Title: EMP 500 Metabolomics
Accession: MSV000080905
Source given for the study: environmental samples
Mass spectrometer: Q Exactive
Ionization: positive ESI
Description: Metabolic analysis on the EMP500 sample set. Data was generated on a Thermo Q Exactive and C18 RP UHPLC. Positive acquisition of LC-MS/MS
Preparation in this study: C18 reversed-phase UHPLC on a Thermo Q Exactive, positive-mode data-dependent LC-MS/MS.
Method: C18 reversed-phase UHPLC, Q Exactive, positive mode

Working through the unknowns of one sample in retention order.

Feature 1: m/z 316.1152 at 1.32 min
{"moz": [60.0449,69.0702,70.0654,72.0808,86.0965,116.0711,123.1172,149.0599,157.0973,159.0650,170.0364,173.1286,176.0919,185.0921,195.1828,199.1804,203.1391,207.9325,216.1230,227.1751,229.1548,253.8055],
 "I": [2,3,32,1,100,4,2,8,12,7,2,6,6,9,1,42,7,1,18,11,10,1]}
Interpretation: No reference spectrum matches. Formula: undetermined. Low-mass fragments fit 157.0973 C7H13N2O2+, 86.0965 C5H12N+, 70.0654 C4H8N+.

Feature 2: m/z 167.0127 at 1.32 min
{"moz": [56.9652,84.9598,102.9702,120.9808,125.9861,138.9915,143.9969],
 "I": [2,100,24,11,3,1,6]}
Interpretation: Likely inorganic or metal-containing ion. Confidence 0.80.

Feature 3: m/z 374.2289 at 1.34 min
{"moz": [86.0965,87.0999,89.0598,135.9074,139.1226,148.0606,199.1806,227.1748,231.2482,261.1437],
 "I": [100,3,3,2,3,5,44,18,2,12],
 "ann": ["C5H12N+","","","","","C5H10NO4+","C11H23N2O+","C12H23N2O2+","","C11H21N2O5+"]}
Interpretation: [M+H]+ of C17H31N3O6; a weak lead is Ile-Ile-Glu, CCC(C)C(N)C(=O)NC(C(=O)NC(CCC(=O)O)C(=O)O)C(C)CC or something close to it. Confidence 0.51.
Chance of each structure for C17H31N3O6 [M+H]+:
0.16 Ile-Ile-Glu, CCC(C)C(N)C(=O)NC(C(=O)NC(CCC(=O)O)C(=O)O)C(C)CC
0.10 Leu-Leu-Glu, CC(C)CC(N)C(=O)NC(CC(C)C)C(=O)NC(CCC(=O)O)C(=O)O
0.07 Ile-Leu-Glu, CCC(C)C(N)C(=O)NC(CC(C)C)C(=O)NC(CCC(=O)O)C(=O)O
0.05 Leu-Ile-Glu, CCC(C)C(NC(=O)C(N)CC(C)C)C(=O)NC(CCC(=O)O)C(=O)O
0.62 something else

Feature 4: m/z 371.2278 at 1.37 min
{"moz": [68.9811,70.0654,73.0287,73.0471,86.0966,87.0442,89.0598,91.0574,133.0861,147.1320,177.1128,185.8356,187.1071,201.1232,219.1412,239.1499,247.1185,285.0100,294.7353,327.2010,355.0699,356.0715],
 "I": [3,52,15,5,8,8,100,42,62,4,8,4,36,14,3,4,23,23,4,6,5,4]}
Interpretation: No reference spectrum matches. Formula candidates: C17H31N4O5+ (score 0.17, explains 64%). Low-mass fragments fit 133.0861 C6H13O3+, 89.0598 C4H9O2+, 87.0442 C4H7O2+, 86.0966 C5H12N+, 73.0287 C3H5O2+, 70.0654 C4H8N+.

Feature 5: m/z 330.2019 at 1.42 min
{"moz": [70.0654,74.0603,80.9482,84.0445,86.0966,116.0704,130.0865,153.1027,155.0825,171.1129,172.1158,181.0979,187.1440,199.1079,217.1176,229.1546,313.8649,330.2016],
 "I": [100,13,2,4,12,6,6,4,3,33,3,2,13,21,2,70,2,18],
 "ann": ["C4H8N+","C3H8NO+","","","C5H12N+","C5H10NO2+","C6H12NO2+","C8H13N2O+","","C8H15N2O2+","","","C9H19N2O2+","C9H15N2O3+","","C11H21N2O3+","","C15H28N3O5+ precursor"]}
Interpretation: C15H28N3O5+; most likely C15H27N3O5 as [M+H]+. No structure assigned. Likely class: Carboxylic acids and derivatives. Confidence 0.98.
Chance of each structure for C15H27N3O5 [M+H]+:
0.27 Thr-Pro-Ile, CCC(C)C(NC(=O)C1CCCN1C(=O)C(N)C(C)O)C(=O)O
0.15 Thr-Pro-Leu, CC(C)CC(NC(=O)C1CCCN1C(=O)C(N)C(C)O)C(=O)O
0.58 something else

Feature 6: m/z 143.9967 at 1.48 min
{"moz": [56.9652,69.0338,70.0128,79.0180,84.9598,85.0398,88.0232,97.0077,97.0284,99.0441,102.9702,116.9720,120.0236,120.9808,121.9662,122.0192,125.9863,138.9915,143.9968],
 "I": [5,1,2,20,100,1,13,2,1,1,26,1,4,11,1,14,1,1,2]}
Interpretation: Likely inorganic or metal-containing ion. A better scan would help confirm this. Confidence 0.76.

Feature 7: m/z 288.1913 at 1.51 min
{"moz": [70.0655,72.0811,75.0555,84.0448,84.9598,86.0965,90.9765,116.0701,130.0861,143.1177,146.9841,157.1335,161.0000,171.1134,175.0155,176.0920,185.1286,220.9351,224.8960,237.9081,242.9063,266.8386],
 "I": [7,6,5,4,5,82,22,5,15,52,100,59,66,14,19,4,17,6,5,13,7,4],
 "ann": ["C4H8N+","C4H10N+","C2H7N2O+","C4H6NO+","","C5H12N+","","C5H10NO2+","C6H12NO2+","C7H15N2O+","","C8H17N2O+","","C8H15N2O2+","","C7H14NO4+","C9H17N2O2+","","","","",""]}
Interpretation: C13H26N3O4+; most likely C13H25N3O4 as [M+H]+. No structure assigned. A better scan would help confirm this. Confidence 0.91.
Chance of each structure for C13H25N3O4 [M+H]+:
0.21 Gly-Ile-Val, CCC(C)C(NC(=O)CN)C(=O)NC(C(=O)O)C(C)C
0.06 Gly-Leu-Val, CC(C)CC(NC(=O)CN)C(=O)NC(C(=O)O)C(C)C
0.73 something else

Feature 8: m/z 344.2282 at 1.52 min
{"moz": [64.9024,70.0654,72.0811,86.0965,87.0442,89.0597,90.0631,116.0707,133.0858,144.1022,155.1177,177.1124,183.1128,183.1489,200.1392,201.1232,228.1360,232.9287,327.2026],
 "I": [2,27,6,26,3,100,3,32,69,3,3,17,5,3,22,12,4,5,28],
 "ann": ["","","","","","C4H9O2+","","","C6H13O3+","","","C8H17O4+","","","","","","","C14H31O8+"]}
Interpretation: Ion formula C14H34NO8+; adduct and structure open. Likely class: Organooxygen compounds. Confidence 1.00.

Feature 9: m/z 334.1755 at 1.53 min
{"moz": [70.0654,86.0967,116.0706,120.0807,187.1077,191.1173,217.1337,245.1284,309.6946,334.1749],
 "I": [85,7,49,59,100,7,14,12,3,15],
 "ann": ["C4H8N+","C5H12N+","C5H10NO2+","C8H10N+","C8H15N2O3+","C11H15N2O+","C13H17N2O+","C14H17N2O2+","","C17H24N3O4+ precursor"]}
Interpretation: Likely Phe-Pro-Ala, CC(NC(=O)C1CCCN1C(=O)C(N)Cc1ccccc1)C(=O)O or a close isomer (C17H23N3O4, [M+H]+). Likely class: Polypeptides. Confidence 0.76.
Chance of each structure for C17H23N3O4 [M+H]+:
0.76 Phe-Pro-Ala, CC(NC(=O)C1CCCN1C(=O)C(N)Cc1ccccc1)C(=O)O
0.24 something else

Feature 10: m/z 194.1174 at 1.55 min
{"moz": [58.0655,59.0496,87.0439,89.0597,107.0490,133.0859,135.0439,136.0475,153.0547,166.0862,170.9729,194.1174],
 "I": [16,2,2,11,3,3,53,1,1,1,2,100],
 "ann": ["C3H8N+","","","","C7H7O+","","C8H7O2+","","","","","C11H16NO2+ precursor"]}
Interpretation: [M]+ of C11H16NO2; best candidate, uncertain: (4-carboxyphenyl)methyl-trimethylazanium, C[N+](C)(C)Cc1ccc(C(=O)O)cc1. Confidence 0.56.
Chance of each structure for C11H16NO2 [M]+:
0.56 (4-carboxyphenyl)methyl-trimethylazanium, C[N+](C)(C)Cc1ccc(C(=O)O)cc1
0.06 (3-carboxyphenyl)methyl-trimethylazanium, C[N+](C)(C)Cc1cccc(C(=O)O)c1
0.38 something else

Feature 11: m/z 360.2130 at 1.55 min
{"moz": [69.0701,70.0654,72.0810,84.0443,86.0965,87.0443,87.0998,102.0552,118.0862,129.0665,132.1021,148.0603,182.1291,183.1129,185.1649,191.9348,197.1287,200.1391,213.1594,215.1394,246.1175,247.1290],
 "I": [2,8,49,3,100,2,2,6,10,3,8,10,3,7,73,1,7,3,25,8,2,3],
 "ann": ["","C4H8N+","C4H10N+","","C5H12N+","","","C4H8NO2+","C5H12NO2+","","C6H14NO2+","C5H10NO4+","","C9H15N2O2+","C10H21N2O+","","C10H17N2O2+","","C11H21N2O2+","C10H19N2O3+","",""]}
Interpretation: [M+H]+ of C16H29N3O6; a weak lead is Ile-Val-Glu, CCC(C)C(N)C(=O)NC(C(=O)NC(CCC(=O)O)C(=O)O)C(C)C or something close to it. Likely class: Polypeptides. Confidence 0.52.
Chance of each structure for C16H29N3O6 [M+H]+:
0.29 Ile-Val-Glu, CCC(C)C(N)C(=O)NC(C(=O)NC(CCC(=O)O)C(=O)O)C(C)C
0.06 Leu-Val-Glu, CC(C)CC(N)C(=O)NC(C(=O)NC(CCC(=O)O)C(=O)O)C(C)C
0.04 Val-Ile-Glu, CCC(C)C(NC(=O)C(N)C(C)C)C(=O)NC(CCC(=O)O)C(=O)O
0.61 something else

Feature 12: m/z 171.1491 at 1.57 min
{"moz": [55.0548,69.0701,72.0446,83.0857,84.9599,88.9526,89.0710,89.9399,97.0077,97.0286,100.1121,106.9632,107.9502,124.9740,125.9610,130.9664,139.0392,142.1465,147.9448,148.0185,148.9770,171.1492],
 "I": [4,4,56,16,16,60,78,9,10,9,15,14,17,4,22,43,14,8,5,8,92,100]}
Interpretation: C9H19N2O+; most likely C9H18N2O as [M+H]+. No structure assigned. Some main peaks are unassigned, so the spectrum may be mixed.

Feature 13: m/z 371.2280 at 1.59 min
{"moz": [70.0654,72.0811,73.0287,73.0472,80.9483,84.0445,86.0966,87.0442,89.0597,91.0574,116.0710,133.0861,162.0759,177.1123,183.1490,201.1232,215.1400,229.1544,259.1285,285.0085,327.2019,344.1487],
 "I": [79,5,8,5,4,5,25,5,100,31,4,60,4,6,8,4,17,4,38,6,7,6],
 "ann": ["C4H8N+","C4H10N+","C3H5O2+","","","C4H6NO+","C5H12N+","C4H7O2+","","","","","","","C10H19N2O+","","C10H19N2O3+","","C11H19N2O5+","","C15H27N4O4+",""]}
Interpretation: C17H31N4O5+; most likely C17H30N4O5 as [M+H]+. No structure assigned. Confidence 0.85.

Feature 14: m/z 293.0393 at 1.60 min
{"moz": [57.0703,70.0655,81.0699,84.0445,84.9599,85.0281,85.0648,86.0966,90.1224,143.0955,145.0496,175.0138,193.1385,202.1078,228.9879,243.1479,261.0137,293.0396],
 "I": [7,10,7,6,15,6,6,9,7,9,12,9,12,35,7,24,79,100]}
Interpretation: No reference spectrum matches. Formula: undetermined. Neutral losses: CH4O to 261.0137. Low-mass fragments fit 86.0966 C5H12N+, 85.0281 C4H5O2+, 84.0445 C4H6NO+, 81.0699 C6H9+, 70.0655 C4H8N+, 57.0703 C4H9+.

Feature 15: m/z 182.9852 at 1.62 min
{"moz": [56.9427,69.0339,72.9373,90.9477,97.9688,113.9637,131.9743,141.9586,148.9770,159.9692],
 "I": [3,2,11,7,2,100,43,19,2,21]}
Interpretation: Likely inorganic or metal-containing ion. Confidence 0.80.

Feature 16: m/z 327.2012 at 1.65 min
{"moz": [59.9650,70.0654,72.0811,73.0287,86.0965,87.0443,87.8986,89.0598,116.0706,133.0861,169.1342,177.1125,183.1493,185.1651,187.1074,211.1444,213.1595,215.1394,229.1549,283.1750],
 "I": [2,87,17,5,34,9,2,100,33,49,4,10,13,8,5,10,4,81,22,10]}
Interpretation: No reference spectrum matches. Formula candidates: C15H27N4O4+ (score 0.25, explains 97%). Low-mass fragments fit 133.0861 C6H13O3+, 116.0706 C5H10NO2+, 89.0598 C4H9O2+, 87.0443 C4H7O2+, 86.0965 C5H12N+, 72.0811 C4H10N+, 70.0654 C4H8N+.

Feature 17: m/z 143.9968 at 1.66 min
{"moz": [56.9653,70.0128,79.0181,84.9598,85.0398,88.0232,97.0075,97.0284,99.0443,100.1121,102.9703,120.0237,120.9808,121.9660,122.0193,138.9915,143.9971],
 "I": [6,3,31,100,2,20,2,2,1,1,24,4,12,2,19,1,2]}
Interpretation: Likely inorganic or metal-containing ion. A better scan would help confirm this. Confidence 0.70.

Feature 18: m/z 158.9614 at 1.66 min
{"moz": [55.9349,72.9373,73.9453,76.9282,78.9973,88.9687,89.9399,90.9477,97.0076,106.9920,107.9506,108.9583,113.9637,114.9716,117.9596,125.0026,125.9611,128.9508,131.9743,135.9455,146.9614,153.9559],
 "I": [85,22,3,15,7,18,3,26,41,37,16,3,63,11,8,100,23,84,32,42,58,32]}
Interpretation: Likely inorganic or metal-containing ion. Confidence 0.80.

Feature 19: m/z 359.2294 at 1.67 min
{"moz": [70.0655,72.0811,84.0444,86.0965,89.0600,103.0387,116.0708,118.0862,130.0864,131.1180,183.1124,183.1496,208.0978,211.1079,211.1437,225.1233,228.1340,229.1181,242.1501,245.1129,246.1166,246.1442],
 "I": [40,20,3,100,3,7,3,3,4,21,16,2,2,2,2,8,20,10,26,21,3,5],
 "ann": ["C4H8N+","C4H10N+","","C5H12N+","","C4H7O3+","","","","C6H15N2O+","C9H15N2O2+","","","","","C11H17N2O3+","C10H18N3O3+","C10H17N2O4+","C11H20N3O3+","C10H17N2O5+","","C10H20N3O4+"]}
Interpretation: [M+H]+ of C16H30N4O5; a weak lead is Ile-Gln-Val, CCC(C)C(N)C(=O)NC(CCC(N)=O)C(=O)NC(C(=O)O)C(C)C or something close to it. Likely class: Carboxylic acids and derivatives. Confidence 0.52.
Chance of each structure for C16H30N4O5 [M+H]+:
0.38 Ile-Gln-Val, CCC(C)C(N)C(=O)NC(CCC(N)=O)C(=O)NC(C(=O)O)C(C)C
0.11 Leu-Gln-Val, CC(C)CC(N)C(=O)NC(CCC(N)=O)C(=O)NC(C(=O)O)C(C)C
0.51 something else

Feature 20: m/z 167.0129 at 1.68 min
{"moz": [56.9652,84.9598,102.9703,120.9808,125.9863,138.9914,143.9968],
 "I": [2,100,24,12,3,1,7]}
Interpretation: Likely inorganic or metal-containing ion. Confidence 0.80.

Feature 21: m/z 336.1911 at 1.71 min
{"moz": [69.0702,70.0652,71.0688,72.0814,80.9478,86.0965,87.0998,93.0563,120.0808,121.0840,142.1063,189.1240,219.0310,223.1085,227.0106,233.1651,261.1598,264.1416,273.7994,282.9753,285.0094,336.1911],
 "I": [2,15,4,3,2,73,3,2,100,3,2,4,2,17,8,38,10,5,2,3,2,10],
 "ann": ["","C4H8N+","","","","C5H12N+","","","C8H10N+","","","","","C11H15N2O3+","","C14H21N2O+","C15H21N2O2+","","","","","C17H26N3O4+ precursor"]}
Interpretation: [M+H]+ of C17H25N3O4; a weak lead is Leu-Phe-Gly, CC(C)CC(N)C(=O)NC(Cc1ccccc1)C(=O)NCC(=O)O or something close to it. Likely class: Polypeptides. Confidence 0.52.
Chance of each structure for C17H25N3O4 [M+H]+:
0.38 Leu-Phe-Gly, CC(C)CC(N)C(=O)NC(Cc1ccccc1)C(=O)NCC(=O)O
0.07 Ile-Phe-Gly, CCC(C)C(N)C(=O)NC(Cc1ccccc1)C(=O)NCC(=O)O
0.55 something else

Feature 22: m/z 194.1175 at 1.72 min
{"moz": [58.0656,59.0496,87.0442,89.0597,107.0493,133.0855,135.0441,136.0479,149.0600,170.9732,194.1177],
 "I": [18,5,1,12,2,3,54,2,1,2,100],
 "ann": ["C3H8N+","C3H7O+","","","","","C8H7O2+","","","","C11H16NO2+ precursor"]}
Interpretation: [M]+ of C11H16NO2; best candidate, uncertain: (4-carboxyphenyl)methyl-trimethylazanium, C[N+](C)(C)Cc1ccc(C(=O)O)cc1. Confidence 0.56.
Chance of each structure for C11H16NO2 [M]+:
0.56 (4-carboxyphenyl)methyl-trimethylazanium, C[N+](C)(C)Cc1ccc(C(=O)O)cc1
0.06 (3-carboxyphenyl)methyl-trimethylazanium, C[N+](C)(C)Cc1cccc(C(=O)O)c1
0.38 something else
